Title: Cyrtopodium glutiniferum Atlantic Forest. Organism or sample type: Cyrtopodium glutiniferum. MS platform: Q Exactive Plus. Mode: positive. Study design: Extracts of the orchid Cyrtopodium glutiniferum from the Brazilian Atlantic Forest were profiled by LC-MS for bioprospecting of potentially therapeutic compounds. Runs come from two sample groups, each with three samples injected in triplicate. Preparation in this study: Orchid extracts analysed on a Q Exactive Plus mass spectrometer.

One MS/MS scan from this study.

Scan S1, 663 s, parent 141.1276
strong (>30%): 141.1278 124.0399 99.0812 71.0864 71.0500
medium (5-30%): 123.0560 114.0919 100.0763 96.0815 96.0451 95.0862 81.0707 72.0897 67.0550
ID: Ion C9H17O+, likely [M+H]+ of C9H16O; structure open.
Assigned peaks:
141.1278 precursor
99.0812 C6H11O+ (loss of C3H6)
95.0862 C7H11+ (loss of C2H6O)
81.0707 C6H9+ (loss of C3H8O)
71.0864 C5H11+ (loss of C4H6O)
71.0500 C4H7O+ (loss of C5H10)
67.0550 C5H7+ (loss of C4H10O)
